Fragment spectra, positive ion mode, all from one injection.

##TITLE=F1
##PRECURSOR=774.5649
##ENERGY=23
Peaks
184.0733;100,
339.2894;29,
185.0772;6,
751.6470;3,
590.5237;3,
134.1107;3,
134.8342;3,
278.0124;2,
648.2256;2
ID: Probably PC 34:2;O, C42H80NO9P, as [M+H]+. Confidence 0.71. Observed at 389 s.
Assigned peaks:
  184.0733 C5H15NO4P+
  339.2894 C21H39O3+

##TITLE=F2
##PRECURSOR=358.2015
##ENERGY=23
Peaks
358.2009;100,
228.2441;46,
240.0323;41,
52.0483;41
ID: Ion formula probably C21H28NO4+. A better scan would help confirm this. Observed at 395 s.

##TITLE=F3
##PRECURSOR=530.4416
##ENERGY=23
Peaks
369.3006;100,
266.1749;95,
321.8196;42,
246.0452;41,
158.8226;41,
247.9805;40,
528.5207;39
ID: Ion formula probably C30H60NO6+. Observed at 398 s.

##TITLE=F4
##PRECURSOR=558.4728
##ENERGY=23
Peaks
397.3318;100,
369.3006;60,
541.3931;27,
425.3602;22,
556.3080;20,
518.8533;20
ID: Ion C32H64NO6+, likely [M+NH4]+ of C32H60O6; structure open. Likely class: Glycerolipids. A better scan would help confirm this. Confidence 0.93. Observed at 398 s.
Assigned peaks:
  369.3006 C22H41O4+
  397.3318 C24H45O4+

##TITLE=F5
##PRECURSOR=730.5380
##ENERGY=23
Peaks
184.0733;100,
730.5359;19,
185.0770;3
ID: Ion C40H77NO8P+, likely [M+H]+ of C40H76NO8P; structure open. Likely class: Glycerophospholipids. Confidence 0.88. Observed at 398 s.
Assigned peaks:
  184.0733 C5H15NO4P+
  730.5359 C40H77NO8P+ precursor

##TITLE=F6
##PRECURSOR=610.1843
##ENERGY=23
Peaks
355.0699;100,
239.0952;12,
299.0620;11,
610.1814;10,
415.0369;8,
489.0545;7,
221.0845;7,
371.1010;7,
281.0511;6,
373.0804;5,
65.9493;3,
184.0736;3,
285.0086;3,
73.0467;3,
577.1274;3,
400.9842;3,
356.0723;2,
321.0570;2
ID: Reads as siloxane background ion. Confidence 0.95. Observed at 389 s.

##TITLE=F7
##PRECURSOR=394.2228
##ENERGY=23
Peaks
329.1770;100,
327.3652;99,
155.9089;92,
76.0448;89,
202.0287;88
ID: Ion formula probably C21H32NO6+. A better scan would help confirm this. Observed at 391 s.

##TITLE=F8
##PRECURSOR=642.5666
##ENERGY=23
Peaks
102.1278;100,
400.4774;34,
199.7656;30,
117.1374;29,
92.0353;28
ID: Ion formula probably C38H76NO6+. Observed at 388 s.

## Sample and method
Sample origin: Homo sapiens
Acquired on: Thermo Orbitrap Exploris 240
Preparation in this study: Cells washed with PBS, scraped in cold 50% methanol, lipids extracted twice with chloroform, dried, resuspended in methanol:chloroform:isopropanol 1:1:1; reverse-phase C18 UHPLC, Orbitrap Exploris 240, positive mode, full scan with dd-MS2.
This injection: treatment: HCMV infection (TB40/E-GFP); material: cultured fibroblast cells; time: 24 hours post infection; strain: HFF-hTERT fibroblasts; sample source: Primary human fibroblast cells (HFF)
Data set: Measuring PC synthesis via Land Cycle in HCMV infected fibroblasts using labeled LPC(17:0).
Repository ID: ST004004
